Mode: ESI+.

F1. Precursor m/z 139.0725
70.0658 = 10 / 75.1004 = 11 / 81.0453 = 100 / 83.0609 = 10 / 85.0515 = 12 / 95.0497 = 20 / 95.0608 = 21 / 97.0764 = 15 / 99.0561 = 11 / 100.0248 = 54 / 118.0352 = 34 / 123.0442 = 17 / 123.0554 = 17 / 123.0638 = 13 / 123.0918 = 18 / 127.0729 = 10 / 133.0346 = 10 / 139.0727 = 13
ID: Ion formula probably C4H7N6+. May be an in-source fragment. Some main peaks are unassigned, so the spectrum may be mixed. Observed at 1.2 min.

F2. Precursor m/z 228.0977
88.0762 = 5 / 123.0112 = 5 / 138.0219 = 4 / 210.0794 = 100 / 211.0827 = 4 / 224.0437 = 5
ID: The ion is C9H14N3O4+. This scan alone may not settle the call. Some main peaks are unassigned, so the spectrum may be mixed. Observed at 1.2 min.

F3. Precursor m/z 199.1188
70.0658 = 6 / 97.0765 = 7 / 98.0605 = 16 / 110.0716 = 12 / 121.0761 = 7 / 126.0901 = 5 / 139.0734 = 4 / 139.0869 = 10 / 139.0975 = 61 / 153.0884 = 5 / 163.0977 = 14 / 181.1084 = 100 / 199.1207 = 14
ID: Ion C8H15N4O2+, likely [M+H]+ of C8H14N4O2; structure open. Observed at 1.2 min.
Peaks: 199.1207: precursor | 181.1084: C8H13N4O+ loss of H2O | 163.0977: C8H11N4+ loss of 2 H2O | 139.0975: C6H11N4+ loss of C2H4O2 | 139.0869: C7H11N2O+ loss of CH4N2O | 121.0761: C7H9N2+ loss of CH6N2O2 | 110.0716: C5H8N3+ loss of C3H7NO2 | 98.0605: C5H8NO+ | 97.0765: C5H9N2+ | 70.0658: C4H8N+

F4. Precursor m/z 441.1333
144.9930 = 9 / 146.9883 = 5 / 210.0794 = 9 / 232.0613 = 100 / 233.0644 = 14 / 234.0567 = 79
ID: Ion formula probably C14H30N2NaO8S2+. Likely class: Oxazinanes. Observed at 1.3 min.
Peaks: 210.0794: C7H16NO4S+ | 144.9930: C3H6NaO3S+

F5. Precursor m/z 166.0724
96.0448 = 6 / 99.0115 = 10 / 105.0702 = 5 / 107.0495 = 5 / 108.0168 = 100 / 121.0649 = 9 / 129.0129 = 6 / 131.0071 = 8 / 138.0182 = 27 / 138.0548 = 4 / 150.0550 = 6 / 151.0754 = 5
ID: Ion formula probably C6H8N5O+. This ion alone may not settle the call. Some main peaks are unassigned, so the spectrum may be mixed. Observed at 1.3 min.

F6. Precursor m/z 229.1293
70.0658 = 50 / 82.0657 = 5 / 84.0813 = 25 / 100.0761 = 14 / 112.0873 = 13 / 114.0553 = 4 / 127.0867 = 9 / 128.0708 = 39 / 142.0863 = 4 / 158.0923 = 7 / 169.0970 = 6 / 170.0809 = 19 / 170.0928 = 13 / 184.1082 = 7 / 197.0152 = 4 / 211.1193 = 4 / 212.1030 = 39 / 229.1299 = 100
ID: Ion C9H17N4O3+, likely [M+H]+ of C9H16N4O3; structure open. Likely class: Carboxylic acids and derivatives. Observed at 1.3 min.
Peaks: 229.1299: precursor | 212.1030: C9H14N3O3+ loss of NH3 | 211.1193: C9H15N4O2+ loss of H2O | 184.1082: C8H14N3O2+ loss of CH3NO | 170.0928: C7H12N3O2+ loss of C2H5NO | 170.0809: C8H12NO3+ loss of CH5N3 | 169.0970: C8H13N2O2+ loss of CH4N2O | 158.0923: C6H12N3O2+ loss of C3H5NO | 142.0863: C7H12NO2+ loss of C2H5N3O | 128.0708: C6H10NO2+ | 127.0867: C6H11N2O+ | 114.0553: C5H8NO2+ | 112.0873: C5H10N3+ | 100.0761: C5H10NO+ | 84.0813: C5H10N+ | 82.0657: C5H8N+ | 70.0658: C4H8N+

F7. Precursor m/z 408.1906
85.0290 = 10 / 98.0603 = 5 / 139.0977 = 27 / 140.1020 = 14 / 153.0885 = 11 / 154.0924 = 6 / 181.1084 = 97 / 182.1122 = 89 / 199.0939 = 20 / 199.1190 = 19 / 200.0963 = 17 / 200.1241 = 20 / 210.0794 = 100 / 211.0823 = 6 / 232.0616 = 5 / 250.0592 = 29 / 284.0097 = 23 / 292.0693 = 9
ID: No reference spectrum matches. No confident formula. Low-mass fragments fit 139.0977 C6H11N4+, 98.0603 C5H8NO+, 85.0290 C4H5O2+. Observed at 1.3 min.

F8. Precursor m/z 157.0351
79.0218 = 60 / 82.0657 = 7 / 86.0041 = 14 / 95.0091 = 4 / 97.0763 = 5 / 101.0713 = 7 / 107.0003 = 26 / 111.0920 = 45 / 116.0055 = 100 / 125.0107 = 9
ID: The ion is C4H13O2S2+. This scan alone may not settle the call. Some main peaks are unassigned, so the spectrum may be mixed. Observed at 1.3 min.

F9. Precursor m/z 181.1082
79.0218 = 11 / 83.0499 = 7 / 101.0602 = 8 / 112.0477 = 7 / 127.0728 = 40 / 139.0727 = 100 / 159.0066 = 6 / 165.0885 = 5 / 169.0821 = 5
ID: The ion is C8H13N4O+. This scan alone may not settle the call. Observed at 1.3 min.

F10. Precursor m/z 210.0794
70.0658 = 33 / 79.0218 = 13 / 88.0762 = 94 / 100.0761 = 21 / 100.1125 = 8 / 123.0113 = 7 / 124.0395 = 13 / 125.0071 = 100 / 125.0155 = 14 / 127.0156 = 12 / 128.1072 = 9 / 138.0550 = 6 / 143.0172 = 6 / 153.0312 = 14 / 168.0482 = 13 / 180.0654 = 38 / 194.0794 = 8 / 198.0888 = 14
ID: Ion formula probably C7H16NO4S+. Observed at 1.4 min.

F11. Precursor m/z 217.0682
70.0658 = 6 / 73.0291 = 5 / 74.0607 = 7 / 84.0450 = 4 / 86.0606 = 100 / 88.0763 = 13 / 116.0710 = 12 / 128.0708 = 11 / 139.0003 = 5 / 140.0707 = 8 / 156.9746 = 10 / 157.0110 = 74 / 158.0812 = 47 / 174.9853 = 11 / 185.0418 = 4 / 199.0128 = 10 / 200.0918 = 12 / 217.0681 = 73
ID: Ion formula probably C7H14NaO6+. The call may need more than this one scan. Some main peaks are unassigned, so the spectrum may be mixed. Observed at 1.5 min.

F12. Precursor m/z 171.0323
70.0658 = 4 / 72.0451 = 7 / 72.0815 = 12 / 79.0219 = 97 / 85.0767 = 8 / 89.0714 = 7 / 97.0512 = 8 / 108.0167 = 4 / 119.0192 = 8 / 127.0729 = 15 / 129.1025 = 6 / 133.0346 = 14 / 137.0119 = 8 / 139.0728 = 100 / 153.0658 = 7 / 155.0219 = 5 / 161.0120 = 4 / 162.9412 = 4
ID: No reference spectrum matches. No confident formula. Low-mass fragments fit 97.0512 C3H5N4+. Observed at 1.5 min.

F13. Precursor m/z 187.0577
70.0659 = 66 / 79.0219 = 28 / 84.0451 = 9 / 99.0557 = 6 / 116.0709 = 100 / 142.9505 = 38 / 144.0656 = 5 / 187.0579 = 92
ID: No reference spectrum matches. No confident formula. Observed at 1.5 min.

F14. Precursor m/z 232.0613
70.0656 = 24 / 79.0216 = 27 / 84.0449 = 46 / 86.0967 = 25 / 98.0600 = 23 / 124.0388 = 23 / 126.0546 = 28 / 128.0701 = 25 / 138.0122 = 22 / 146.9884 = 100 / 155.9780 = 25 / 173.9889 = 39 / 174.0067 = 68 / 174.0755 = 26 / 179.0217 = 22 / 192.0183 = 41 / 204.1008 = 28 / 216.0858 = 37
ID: [M+Na]+ of C7H15NO4S: 3[N-Morpholino]propane sulfonic acid, O=S(=O)(O)CCCN1CCOCC1. This scan alone may not settle the call. Observed at 1.5 min.
Peaks: 174.0755: C7H12NO4+ loss of H3NaS | 128.0701: C6H10NO2+ | 126.0546: C6H8NO2+ | 124.0388: C6H6NO2+ | 98.0600: C5H8NO+ | 86.0967: C5H12N+ | 84.0449: C4H6NO+ | 79.0216: C2H7OS+ | 70.0656: C4H8N+
Candidates for C7H15NO4S [M+Na]+, with the chance of each: 3[N-Morpholino]propane sulfonic acid, O=S(=O)(O)CCCN1CCOCC1 (0.90) | not listed (0.10)

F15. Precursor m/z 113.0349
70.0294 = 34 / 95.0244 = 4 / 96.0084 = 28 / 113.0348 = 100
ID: Likely Uracil, O=c1cc[nH]c(=O)[nH]1 (C4H4N2O2, [M+H]+). Likely class: Diazines. Observed at 1.5 min.
Peaks: 113.0348: precursor | 96.0084: C4H2NO2+ loss of NH3 | 95.0244: C4H3N2O+ loss of H2O | 70.0294: C3H4NO+ loss of HNCO
Candidates for C4H4N2O2 [M+H]+, with the chance of each: Uracil, O=c1cc[nH]c(=O)[nH]1 (0.80) | not listed (0.20)

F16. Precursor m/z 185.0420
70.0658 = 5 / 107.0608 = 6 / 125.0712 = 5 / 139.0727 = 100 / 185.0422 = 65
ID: Ion formula probably C6H10NaO5+. This ion alone may not settle the call. Observed at 1.5 min.

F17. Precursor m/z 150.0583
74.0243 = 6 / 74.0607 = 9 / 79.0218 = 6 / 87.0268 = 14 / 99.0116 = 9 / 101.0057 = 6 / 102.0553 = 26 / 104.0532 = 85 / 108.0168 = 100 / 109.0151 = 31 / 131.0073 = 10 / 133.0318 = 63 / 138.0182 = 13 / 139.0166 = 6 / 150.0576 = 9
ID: The ion is C5H12NO2S+. Likely class: Carboxylic acids and derivatives. Observed at 1.6 min.
Peaks: 150.0576: precursor | 133.0318: C5H9O2S+ loss of NH3 | 104.0532: C4H10NS+ loss of CH2O2 | 102.0553: C4H8NO2+ loss of CH4S | 101.0057: C4H5OS+ loss of CH7NO | 87.0268: C4H7S+ loss of CH5NO2 | 79.0218: C2H7OS+ loss of C3H5NO | 74.0607: C3H8NO+ loss of C2H4OS | 74.0243: C2H4NO2+ loss of C3H8S

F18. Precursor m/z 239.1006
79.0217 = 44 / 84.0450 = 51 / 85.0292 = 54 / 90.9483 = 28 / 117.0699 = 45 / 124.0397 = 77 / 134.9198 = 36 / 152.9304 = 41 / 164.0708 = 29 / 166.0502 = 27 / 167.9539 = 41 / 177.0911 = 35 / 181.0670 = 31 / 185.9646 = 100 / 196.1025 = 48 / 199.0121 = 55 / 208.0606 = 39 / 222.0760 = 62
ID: Ion formula probably C9H16N2NaO4+. This scan alone may not settle the call. Some main peaks are unassigned, so the spectrum may be mixed. Observed at 1.6 min.

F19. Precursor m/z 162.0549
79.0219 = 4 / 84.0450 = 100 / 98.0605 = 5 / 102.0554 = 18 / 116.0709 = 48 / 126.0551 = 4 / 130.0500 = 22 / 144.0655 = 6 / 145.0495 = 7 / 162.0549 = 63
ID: The ion is C9H8NO2+. Observed at 1.6 min.

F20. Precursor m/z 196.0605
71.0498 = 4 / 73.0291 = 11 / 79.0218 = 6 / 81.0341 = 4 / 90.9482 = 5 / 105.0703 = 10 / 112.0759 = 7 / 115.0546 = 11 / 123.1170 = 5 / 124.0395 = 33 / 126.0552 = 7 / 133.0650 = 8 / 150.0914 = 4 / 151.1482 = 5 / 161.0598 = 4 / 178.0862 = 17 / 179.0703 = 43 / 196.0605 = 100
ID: Ion formula probably C9H10NO4+. Observed at 1.6 min.

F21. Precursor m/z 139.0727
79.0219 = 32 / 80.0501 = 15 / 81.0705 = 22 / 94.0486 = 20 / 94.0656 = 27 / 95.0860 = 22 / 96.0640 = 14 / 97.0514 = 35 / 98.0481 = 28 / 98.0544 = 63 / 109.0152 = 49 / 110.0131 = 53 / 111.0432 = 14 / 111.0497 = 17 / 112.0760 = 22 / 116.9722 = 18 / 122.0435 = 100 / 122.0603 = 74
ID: Ion formula probably C4H7N6+. May be an in-source fragment. Some main peaks are unassigned, so the spectrum may be mixed. Observed at 1.6 min.

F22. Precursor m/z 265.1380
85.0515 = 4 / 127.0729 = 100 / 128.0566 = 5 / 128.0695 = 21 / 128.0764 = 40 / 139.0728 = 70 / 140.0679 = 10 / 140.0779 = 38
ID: Tentatively Nc1nc(N)nc(NCNc2nc(N)nc(N)n2)n1 (C7H12N12, [M+H]+). Observed at 1.6 min.
Candidates for C7H12N12 [M+H]+, with the chance of each: Nc1nc(N)nc(NCNc2nc(N)nc(N)n2)n1 (0.62) | not listed (0.38)

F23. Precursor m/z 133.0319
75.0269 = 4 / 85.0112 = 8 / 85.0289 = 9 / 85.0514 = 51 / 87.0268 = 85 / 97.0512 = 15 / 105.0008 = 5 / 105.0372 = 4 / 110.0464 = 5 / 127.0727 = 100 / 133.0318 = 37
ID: Ion C5H9O2S+, likely [M+H]+ of C5H8O2S; structure open. Some main peaks are unassigned, so the spectrum may be mixed. Observed at 1.7 min.

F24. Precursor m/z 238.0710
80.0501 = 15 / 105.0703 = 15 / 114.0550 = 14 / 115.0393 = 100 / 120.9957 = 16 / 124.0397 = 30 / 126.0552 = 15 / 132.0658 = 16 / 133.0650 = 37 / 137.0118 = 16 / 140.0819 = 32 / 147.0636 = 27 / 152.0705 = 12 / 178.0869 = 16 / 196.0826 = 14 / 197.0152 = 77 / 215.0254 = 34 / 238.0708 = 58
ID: Ion formula probably C11H12NO5+. Observed at 1.7 min.
Peaks: 238.0708: precursor | 152.0705: C8H10NO2+ loss of C3H2O3 | 133.0650: C9H9O+ | 126.0552: C6H8NO2+ | 124.0397: C6H6NO2+ | 115.0393: C5H7O3+ | 114.0550: C5H8NO2+ | 105.0703: C8H9+ | 80.0501: C5H6N+

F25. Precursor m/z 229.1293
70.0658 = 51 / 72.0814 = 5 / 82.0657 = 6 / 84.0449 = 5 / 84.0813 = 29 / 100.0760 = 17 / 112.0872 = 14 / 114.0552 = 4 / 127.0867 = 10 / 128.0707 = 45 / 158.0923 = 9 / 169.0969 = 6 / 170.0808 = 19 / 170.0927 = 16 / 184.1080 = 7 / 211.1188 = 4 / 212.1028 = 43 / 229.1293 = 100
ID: Ion C9H17N4O3+, likely [M+H]+ of C9H16N4O3; structure open. Likely class: Carboxylic acids and derivatives. Observed at 1.7 min.
Peaks: 229.1293: precursor | 212.1028: C9H14N3O3+ loss of NH3 | 211.1188: C9H15N4O2+ loss of H2O | 184.1080: C8H14N3O2+ loss of CH3NO | 170.0927: C7H12N3O2+ loss of C2H5NO | 170.0808: C8H12NO3+ loss of CH5N3 | 169.0969: C8H13N2O2+ loss of CH4N2O | 158.0923: C6H12N3O2+ loss of C3H5NO | 128.0707: C6H10NO2+ | 127.0867: C6H11N2O+ | 114.0552: C5H8NO2+ | 112.0872: C5H10N3+ | 100.0760: C5H10NO+ | 84.0813: C5H10N+ | 84.0449: C4H6NO+ | 82.0657: C5H8N+ | 72.0814: C4H10N+ | 70.0658: C4H8N+

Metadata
Acquired on: Q Exactive
Run type: medium control
Extract: methanol
Project: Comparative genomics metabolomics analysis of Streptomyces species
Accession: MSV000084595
